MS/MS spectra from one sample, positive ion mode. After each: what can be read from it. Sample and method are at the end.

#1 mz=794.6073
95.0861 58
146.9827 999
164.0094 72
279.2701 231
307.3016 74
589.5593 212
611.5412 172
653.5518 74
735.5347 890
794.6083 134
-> A weak lead: PC O-36:2, C44H86NO7P, [M+Na]+. Estimated probability 0.64. Observed at 1372 s.
Assigned peaks: 95.0861 C7H11+ | 146.9827 C2H5NaO4P+ | 164.0094 C2H8NNaO4P+ | 279.2701 C19H35O+ | 307.3016 C21H39O+ | 589.5593 C39H73O3+ | 735.5347 C41H77NaO7P+ | 794.6083 precursor

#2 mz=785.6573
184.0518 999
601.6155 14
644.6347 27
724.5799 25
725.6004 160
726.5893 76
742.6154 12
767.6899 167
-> Ion formula probably C45H90N2O6P+. Observed at 1347 s.

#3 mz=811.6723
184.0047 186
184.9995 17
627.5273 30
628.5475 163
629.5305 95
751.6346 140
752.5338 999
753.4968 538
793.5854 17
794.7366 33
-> Composition C47H92N2O6P+; not identified further. This scan alone may not settle the call. Much of the strong signal is not assigned to this ion. Observed at 1344 s.

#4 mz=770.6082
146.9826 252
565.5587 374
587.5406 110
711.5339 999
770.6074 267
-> Likely formula C42H86NO7P ([M+Na]+, ion C42H86NNaO7P+). Class: Glycerophospholipids. Estimated probability 0.87. Observed at 1378 s.
Assigned peaks: 146.9826 C2H5NaO4P+ | 565.5587 C37H73O3+ | 587.5406 C37H72NaO3+ | 711.5339 C39H77NaO7P+ | 770.6074 precursor

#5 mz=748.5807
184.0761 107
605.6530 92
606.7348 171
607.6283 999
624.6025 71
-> Ion formula probably C41H81NO8P+. What was isolated is the M+2 isotope of that ion. Estimated probability 0.62. Observed at 1350 s.

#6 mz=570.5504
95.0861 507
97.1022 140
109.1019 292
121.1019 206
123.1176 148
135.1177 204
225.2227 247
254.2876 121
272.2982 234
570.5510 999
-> Low-mass fragments fit 135.1177 C10H15+, 123.1176 C9H15+, 121.1019 C9H13+, 109.1019 C8H13+, 97.1022 C7H13+, 95.0861 C7H11+. Tentative formulas, best first: C35H72NO4+ 0.29. Observed at 1370 s.

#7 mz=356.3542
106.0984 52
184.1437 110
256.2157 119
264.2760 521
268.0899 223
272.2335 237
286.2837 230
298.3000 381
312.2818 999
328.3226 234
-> Likely formula C22H45NO2 ([M+H]+, ion C22H46NO2+). Much of the strong signal is not assigned to this ion. Observed at 1376 s.

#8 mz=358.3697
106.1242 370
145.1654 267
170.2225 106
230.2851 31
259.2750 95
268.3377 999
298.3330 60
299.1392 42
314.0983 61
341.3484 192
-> Composition C22H48NO2+; not identified further. Much of the strong signal is not assigned to this ion. Observed at 1364 s.

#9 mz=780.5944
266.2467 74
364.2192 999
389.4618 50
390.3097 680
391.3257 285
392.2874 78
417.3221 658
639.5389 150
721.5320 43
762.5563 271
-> Ion formula probably C45H83NO7P+. Observed at 1363 s.

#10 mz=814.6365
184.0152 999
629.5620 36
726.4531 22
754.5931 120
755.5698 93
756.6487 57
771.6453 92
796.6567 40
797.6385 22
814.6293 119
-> A weak lead: PC 38:2, C46H89NO8P, [M]+. Estimated probability 0.61. Observed at 1368 s.
Assigned peaks: 754.5931 C44H83O7P+• | 814.6293 precursor

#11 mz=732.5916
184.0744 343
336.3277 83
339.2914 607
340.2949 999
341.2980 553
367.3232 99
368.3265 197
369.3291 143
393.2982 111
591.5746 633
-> Ion formula probably C41H83NO7P+. Class: Glycerophospholipids. Estimated probability 0.81. Observed at 1396 s.
Assigned peaks: 184.0744 C5H15NO4P+ | 336.3277 C22H42NO+ | 339.2914 C21H39O3+ | 367.3232 C23H43O3+ | 591.5746 C39H75O3+

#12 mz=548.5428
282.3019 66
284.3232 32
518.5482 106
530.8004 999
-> Composition C36H70NO2+; not identified further. This scan alone may not settle the call. Much of the strong signal is not assigned to this ion. Observed at 1355 s.

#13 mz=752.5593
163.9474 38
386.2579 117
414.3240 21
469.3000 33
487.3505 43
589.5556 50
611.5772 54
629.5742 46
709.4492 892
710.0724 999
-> Ion formula probably C41H80NNaO7P+. This scan alone may not settle the call. Much of the strong signal is not assigned to this ion. Observed at 1387 s.

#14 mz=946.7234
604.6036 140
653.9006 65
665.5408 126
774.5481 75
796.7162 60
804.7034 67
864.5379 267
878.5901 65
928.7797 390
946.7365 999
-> Ion formula probably C52H100NO13+. Observed at 1397 s.

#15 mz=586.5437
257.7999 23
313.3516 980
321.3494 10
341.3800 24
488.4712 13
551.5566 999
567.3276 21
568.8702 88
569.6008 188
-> Ion formula probably C35H72NO5+. Much of the strong signal is not assigned to this ion. Observed at 1404 s.

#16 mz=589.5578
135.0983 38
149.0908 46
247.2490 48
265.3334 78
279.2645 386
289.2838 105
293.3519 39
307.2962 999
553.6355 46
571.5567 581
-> Ion formula probably C39H73O3+. This scan alone may not settle the call. Much of the strong signal is not assigned to this ion. Observed at 1391 s.

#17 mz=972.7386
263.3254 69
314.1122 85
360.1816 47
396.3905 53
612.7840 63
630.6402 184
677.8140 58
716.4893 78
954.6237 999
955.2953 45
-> Ion formula probably C54H102NO13+. This scan alone may not settle the call. Observed at 1393 s.

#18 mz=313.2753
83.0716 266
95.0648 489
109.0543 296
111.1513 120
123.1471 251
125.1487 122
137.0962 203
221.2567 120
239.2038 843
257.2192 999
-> Composition C19H37O3+; not identified further. This scan alone may not settle the call. Much of the strong signal is not assigned to this ion. Observed at 1364 s.

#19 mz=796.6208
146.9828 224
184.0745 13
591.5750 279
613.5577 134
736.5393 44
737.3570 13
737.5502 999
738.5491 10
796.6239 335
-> Ion formula probably C44H88NNaO7P+. Class: Glycerophospholipids. Estimated probability 0.80. Observed at 1380 s.
Assigned peaks: 146.9828 C2H5NaO4P+ | 591.5750 C39H75O3+ | 737.5502 C41H79NaO7P+ | 796.6239 precursor

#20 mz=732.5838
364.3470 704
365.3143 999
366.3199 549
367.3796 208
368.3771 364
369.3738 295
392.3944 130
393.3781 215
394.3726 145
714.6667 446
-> Ion formula probably C41H81NO7P+. What was isolated is the M+2 isotope of that ion. Observed at 1388 s.

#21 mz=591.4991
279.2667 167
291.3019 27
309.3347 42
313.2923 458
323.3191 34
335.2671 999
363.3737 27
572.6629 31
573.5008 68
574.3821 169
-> Composition C35H68NaO5+; not identified further. Another ion of the same compound would help confirm this. Observed at 1404 s.

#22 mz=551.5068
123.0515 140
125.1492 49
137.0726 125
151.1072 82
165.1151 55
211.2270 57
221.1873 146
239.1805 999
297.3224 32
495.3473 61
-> Ion formula probably C35H67O4+. This scan alone may not settle the call. Estimated probability 0.69. Observed at 1402 s.
Assigned peaks: 239.1805 C18H23+

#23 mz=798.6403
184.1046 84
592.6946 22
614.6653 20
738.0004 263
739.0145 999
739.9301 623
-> Ion formula probably C46H89NO7P+. Much of the strong signal is not assigned to this ion. Observed at 1385 s.

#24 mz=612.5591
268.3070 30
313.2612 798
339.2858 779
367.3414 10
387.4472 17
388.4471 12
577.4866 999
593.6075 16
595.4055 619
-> Composition C37H74NO5+; not identified further. Much of the strong signal is not assigned to this ion. Observed at 1406 s.

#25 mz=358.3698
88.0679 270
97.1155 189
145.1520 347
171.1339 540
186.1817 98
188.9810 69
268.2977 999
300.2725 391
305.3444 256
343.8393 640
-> Ion formula probably C22H48NO2+. Observed at 1399 s.

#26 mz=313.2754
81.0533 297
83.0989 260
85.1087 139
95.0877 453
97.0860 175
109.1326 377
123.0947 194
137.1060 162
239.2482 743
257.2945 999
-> Composition C19H37O3+; not identified further. This scan alone may not settle the call. Much of the strong signal is not assigned to this ion. Observed at 1404 s.

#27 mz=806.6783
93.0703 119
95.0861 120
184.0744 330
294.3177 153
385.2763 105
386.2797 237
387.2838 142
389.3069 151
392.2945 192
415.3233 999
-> Low-mass fragments fit 95.0861 C7H11+, 93.0703 C7H9+. Observed at 1379 s.

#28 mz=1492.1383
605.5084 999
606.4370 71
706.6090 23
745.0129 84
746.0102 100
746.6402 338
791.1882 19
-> Ion formula probably C82H161N2O16P2+. Another ion of the same compound would help confirm this. Much of the strong signal is not assigned to this ion. Observed at 1351 s.

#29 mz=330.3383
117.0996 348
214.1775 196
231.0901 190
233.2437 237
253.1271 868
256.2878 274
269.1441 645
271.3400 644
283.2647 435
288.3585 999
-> Ion formula probably C20H44NO2+. Much of the strong signal is not assigned to this ion. Observed at 1395 s.

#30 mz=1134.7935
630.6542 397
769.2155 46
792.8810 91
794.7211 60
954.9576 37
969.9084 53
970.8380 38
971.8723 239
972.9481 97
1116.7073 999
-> Ion formula probably C60H112NO18+. This scan alone may not settle the call. Observed at 1375 s.

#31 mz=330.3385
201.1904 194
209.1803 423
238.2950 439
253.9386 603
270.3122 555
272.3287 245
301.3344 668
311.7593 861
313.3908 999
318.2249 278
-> Ion formula probably C20H44NO2+. Much of the strong signal is not assigned to this ion. Observed at 1362 s.

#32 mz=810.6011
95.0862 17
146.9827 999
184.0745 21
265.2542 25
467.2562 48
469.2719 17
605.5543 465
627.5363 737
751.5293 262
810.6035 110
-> Ion formula probably C44H86NNaO8P+. This scan alone may not settle the call. Estimated probability 0.87. Observed at 1341 s.
Assigned peaks: 146.9827 C2H5NaO4P+ | 467.2562 C23H41NaO6P+ | 605.5543 C39H73O4+ | 751.5293 C41H77NaO8P+ | 810.6035 precursor

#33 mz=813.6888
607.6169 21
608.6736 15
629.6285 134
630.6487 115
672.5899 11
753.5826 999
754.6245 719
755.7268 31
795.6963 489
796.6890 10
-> Ion formula probably C47H94N2O6P+. This scan alone may not settle the call. Much of the strong signal is not assigned to this ion. Observed at 1400 s.

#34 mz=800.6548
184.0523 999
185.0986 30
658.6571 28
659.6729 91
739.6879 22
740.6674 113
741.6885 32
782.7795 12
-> A weak lead: PC O-38:2, C46H90NO7P, [M+H]+. This scan alone may not settle the call. Estimated probability 0.67. Observed at 1391 s.
Assigned peaks: 659.6729 C45H87O2+

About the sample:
Organism: Homo sapiens
MS platform: LTQ Orbitrap Velos
Study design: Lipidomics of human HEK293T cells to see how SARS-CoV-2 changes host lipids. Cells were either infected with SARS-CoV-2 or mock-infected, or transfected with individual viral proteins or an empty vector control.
Material: cells
Strain: HEK293T
Time: 48 h
Dataset: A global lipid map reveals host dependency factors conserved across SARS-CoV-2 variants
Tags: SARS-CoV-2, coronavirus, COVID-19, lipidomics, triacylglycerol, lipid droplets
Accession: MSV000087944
